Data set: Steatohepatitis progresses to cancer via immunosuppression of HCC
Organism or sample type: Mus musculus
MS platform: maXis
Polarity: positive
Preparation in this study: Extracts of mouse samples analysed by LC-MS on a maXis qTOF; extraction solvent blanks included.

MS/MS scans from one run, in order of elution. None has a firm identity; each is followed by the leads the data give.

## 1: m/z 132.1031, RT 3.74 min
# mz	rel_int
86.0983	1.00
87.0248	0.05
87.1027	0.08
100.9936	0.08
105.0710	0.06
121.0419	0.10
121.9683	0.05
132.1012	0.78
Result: The ion is C6H14NO2+. A better scan would help confirm this.

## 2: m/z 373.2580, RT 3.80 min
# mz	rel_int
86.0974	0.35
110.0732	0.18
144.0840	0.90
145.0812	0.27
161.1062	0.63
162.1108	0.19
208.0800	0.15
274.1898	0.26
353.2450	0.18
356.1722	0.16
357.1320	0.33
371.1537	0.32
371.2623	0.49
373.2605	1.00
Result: Tentative composition C21H33N4O2+. A better scan would help confirm this. Some main peaks are unassigned, so the spectrum may be mixed.

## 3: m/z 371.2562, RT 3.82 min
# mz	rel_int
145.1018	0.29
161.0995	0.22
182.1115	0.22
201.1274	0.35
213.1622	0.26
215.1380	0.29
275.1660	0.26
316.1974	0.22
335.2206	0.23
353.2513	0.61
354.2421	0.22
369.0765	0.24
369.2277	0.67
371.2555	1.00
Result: The ion is C24H35O3+. A better scan would help confirm this. Some main peaks are unassigned, so the spectrum may be mixed.

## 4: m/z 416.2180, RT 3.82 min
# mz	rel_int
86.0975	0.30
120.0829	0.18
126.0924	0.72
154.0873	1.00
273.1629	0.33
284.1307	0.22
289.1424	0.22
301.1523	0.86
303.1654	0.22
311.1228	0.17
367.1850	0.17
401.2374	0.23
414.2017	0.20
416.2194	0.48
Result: Likely formula C22H29N3O5 ([M+H]+, ion C22H30N3O5+). A better scan would help confirm this. (p = 0.74).
Assigned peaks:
416.2194 = C22H30N3O5+ (precursor)
301.1523 = C17H21N2O3+ loss of C5H9NO2
289.1424 = C17H21O4+ loss of C5H9N3O
273.1629 = C21H21+ loss of CH9N3O5
154.0873 = C8H12NO2+
126.0924 = C7H12NO+
86.0975 = C5H12N+

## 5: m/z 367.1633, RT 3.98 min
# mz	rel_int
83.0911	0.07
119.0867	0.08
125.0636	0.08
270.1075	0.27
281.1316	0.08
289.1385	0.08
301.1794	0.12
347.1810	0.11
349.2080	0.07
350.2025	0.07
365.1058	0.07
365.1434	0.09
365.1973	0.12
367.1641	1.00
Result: Tentative composition C19H24N2NaO4+. A better scan would help confirm this.

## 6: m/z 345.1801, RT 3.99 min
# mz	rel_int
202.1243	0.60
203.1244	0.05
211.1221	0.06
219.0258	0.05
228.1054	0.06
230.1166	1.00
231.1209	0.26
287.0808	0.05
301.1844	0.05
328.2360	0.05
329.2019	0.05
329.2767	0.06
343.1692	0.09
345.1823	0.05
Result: Likely formula C19H24N2O4 ([M+H]+, ion C19H25N2O4+). A better scan would help confirm this. (p = 0.87).
Assigned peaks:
345.1823 = C19H25N2O4+ (precursor)
230.1166 = C14H16NO2+ loss of C5H9NO2
211.1221 = C14H15N2+ loss of C5H10O4
202.1243 = C13H16NO+ loss of C6H9NO3

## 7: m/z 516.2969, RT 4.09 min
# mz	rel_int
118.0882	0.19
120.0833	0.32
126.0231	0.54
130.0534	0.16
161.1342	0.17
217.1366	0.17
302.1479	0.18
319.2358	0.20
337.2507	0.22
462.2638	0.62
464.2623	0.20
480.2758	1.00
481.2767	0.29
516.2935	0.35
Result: Tentative composition C26H46NO7S+. (p = 0.90).
Assigned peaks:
516.2935 = C26H46NO7S+ (precursor)
480.2758 = C26H42NO5S+ loss of 2 H2O
464.2623 = C22H42NO7S+ loss of C4H4
337.2507 = C24H33O+ loss of C2H13NO6S
161.1342 = C9H21S+
126.0231 = C2H8NO3S+
120.0833 = C5H14NS+

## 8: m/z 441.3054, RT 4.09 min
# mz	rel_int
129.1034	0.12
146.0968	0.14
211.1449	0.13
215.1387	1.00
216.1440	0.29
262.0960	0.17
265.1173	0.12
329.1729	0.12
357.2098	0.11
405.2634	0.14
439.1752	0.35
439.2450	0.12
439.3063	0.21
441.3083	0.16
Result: Tentative composition C22H41N4O5+. A better scan would help confirm this.

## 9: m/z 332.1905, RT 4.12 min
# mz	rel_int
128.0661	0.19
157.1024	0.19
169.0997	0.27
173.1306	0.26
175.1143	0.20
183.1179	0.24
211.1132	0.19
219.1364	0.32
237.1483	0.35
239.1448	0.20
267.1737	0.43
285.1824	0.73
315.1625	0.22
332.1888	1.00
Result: Mass differences fit NH3 to 315.1625.

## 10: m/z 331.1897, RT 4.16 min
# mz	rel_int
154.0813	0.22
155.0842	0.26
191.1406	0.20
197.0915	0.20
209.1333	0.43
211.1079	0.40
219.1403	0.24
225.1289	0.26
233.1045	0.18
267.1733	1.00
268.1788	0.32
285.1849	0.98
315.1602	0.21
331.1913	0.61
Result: Likely formula C20H26O4 ([M+H]+, ion C20H27O4+). (p = 0.73).
Assigned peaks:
331.1913 = C20H27O4+ (precursor)
315.1602 = C19H23O4+ loss of CH4
285.1849 = C19H25O2+ loss of CH2O2
267.1733 = C19H23O+ loss of CH2O2 + H2O
225.1289 = C16H17O+ loss of C4H10O3
209.1333 = C16H17+ loss of C4H10O4
155.0842 = C12H11+ loss of C8H16O4

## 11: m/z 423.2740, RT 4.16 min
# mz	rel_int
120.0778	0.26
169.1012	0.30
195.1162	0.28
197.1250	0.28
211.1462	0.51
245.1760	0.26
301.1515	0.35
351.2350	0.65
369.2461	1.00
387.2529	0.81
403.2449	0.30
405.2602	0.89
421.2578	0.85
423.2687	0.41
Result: Tentative composition C24H39O6+.

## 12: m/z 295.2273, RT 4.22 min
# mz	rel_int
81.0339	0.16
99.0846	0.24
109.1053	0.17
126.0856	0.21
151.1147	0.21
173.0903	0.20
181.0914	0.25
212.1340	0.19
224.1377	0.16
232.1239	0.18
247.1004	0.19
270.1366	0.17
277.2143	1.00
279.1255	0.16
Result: Tentative composition C18H31O3+. Some main peaks are unassigned, so the spectrum may be mixed.

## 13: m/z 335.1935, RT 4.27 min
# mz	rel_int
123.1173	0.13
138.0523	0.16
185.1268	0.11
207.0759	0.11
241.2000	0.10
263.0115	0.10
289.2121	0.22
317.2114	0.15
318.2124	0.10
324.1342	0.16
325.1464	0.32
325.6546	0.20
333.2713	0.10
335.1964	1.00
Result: Tentative composition C16H28N2NaO4+. Another ion of the same compound would help confirm this.

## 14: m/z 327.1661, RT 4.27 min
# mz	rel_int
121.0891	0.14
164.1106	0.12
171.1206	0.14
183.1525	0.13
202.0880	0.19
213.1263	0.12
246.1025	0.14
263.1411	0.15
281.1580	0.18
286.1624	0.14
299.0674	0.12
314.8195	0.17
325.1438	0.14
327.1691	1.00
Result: Tentative composition C17H24N2NaO3+. Another ion of the same compound would help confirm this.

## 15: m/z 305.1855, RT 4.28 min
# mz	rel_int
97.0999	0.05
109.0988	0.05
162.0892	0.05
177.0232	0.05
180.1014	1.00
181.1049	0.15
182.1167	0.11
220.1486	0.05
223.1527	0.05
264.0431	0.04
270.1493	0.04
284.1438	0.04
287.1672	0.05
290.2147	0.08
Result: Likely formula C17H24N2O3 ([M+H]+, ion C17H25N2O3+). A better scan would help confirm this. (p = 0.74).
Assigned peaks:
270.1493 = C17H20NO2+ loss of H2O + NH3
182.1167 = C10H16NO2+ loss of C7H9NO
180.1014 = C10H14NO2+ loss of C7H11NO
97.0999 = C7H13+

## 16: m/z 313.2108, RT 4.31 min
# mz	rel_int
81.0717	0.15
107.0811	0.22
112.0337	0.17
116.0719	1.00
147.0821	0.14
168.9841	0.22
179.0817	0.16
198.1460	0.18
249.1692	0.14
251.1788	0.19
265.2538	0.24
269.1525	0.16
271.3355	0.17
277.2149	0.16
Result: Tentative composition C16H29N2O4+. A better scan would help confirm this. Some main peaks are unassigned, so the spectrum may be mixed.

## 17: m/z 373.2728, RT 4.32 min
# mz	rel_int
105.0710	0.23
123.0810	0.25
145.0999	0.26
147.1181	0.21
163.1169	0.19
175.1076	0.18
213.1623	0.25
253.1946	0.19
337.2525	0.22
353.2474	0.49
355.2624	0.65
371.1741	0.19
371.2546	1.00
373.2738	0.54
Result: Tentative composition C24H37O3+.

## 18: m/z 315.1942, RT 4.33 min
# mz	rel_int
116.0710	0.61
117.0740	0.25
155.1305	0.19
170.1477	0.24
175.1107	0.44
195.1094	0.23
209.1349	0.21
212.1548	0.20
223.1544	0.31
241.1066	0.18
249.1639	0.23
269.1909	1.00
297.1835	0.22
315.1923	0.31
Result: Tentative composition C20H27O3+. Some main peaks are unassigned, so the spectrum may be mixed.

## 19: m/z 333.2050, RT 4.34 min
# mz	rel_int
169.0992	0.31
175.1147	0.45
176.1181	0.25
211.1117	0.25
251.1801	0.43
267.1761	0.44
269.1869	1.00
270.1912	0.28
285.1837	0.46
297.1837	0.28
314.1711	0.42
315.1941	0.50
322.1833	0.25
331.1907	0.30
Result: Likely formula C20H28O4 ([M+H]+, ion C20H29O4+). Some main peaks are unassigned, so the spectrum may be mixed.

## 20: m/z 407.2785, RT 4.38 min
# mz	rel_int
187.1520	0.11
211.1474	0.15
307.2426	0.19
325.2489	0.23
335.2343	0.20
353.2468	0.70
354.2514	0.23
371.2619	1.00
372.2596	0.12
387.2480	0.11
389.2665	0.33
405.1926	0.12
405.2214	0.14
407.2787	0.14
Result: The ion is C24H39O5+.

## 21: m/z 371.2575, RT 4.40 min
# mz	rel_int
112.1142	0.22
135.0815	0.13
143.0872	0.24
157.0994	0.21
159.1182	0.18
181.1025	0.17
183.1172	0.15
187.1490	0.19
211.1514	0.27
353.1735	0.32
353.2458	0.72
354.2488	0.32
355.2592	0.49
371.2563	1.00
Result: Tentative composition C24H35O3+.

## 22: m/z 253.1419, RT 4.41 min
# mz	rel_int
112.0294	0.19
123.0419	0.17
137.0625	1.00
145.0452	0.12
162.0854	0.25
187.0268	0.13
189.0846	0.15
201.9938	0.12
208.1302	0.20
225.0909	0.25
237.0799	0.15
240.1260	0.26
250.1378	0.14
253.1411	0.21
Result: Tentative composition C14H21O4+. A better scan would help confirm this. Some main peaks are unassigned, so the spectrum may be mixed.

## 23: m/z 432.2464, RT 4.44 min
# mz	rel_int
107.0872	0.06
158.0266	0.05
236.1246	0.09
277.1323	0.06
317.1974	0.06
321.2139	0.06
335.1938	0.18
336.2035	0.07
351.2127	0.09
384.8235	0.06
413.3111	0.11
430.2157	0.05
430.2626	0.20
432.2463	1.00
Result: Likely formula C21H35N3O5 ([M+Na]+, ion C21H35N3NaO5+). Another ion of the same compound would help confirm this. (p = 0.91).
Assigned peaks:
432.2463 = C21H35N3NaO5+ (precursor)
277.1323 = C18H17N2O+ loss of C3H18NNaO4

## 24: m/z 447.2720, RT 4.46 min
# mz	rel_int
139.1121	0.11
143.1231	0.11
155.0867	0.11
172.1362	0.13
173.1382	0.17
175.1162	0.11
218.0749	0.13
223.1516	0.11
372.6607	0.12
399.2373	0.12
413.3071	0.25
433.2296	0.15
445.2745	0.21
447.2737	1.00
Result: Tentative composition C24H40NaO6+. A better scan would help confirm this.

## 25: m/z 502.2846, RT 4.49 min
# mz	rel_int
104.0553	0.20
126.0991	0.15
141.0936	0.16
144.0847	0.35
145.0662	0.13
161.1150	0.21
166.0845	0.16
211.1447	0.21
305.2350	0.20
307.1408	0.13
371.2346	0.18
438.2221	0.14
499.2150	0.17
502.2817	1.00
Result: Tentative composition C26H40N5O3S+. A better scan would help confirm this. (p = 0.68).
Assigned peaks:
502.2817 = C26H40N5O3S+ (precursor)
438.2221 = C25H32N3O2S+ loss of CH8N2O
307.1408 = C19H19N2O2+ loss of C7H21N3OS
211.1447 = C11H19N2O2+
144.0847 = C7H14NS+

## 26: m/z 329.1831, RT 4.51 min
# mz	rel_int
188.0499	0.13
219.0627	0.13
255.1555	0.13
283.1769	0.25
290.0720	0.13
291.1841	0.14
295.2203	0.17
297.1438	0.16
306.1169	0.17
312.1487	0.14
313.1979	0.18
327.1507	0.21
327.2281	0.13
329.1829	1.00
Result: Tentative composition C17H26N2NaO3+. Another ion of the same compound would help confirm this.

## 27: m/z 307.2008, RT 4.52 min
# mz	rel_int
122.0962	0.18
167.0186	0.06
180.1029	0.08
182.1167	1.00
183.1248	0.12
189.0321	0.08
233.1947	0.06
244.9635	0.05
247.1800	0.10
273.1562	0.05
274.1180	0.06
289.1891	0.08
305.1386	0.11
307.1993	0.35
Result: Tentative composition C17H27N2O3+. A better scan would help confirm this. (p = 0.83).
Assigned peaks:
307.1993 = C17H27N2O3+ (precursor)
289.1891 = C17H25N2O2+ loss of H2O
247.1800 = C15H23N2O+ loss of C2H4O2
182.1167 = C10H16NO2+ loss of C7H11NO
180.1029 = C10H14NO2+ loss of C7H13NO
122.0962 = C8H12N+ loss of C9H15NO3

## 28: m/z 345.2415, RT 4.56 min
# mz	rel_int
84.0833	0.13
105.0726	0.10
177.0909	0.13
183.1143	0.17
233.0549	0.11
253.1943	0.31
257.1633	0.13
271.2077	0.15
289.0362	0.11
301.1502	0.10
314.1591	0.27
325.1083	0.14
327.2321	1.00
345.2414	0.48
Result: Tentative composition C22H33O3+. (p = 0.86).
Ranked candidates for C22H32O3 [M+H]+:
Medrysone, CC(=O)C1CCC2C3CC(C)C4=CC(=O)CCC4(C)C3C(O)CC12C 0.12
something else 0.88
Assigned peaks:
345.2414 = C22H33O3+ (precursor)
327.2321 = C22H31O2+ loss of H2O
271.2077 = C19H27O+ loss of C3H6O2
253.1943 = C19H25+ loss of C3H8O3
177.0909 = C11H13O2+ loss of C11H20O

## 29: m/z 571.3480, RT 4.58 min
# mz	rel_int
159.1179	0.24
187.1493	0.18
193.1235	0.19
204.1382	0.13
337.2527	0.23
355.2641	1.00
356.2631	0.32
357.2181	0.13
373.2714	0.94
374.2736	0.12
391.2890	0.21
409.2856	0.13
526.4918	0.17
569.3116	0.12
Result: The ion is C30H51O10+. Some main peaks are unassigned, so the spectrum may be mixed.
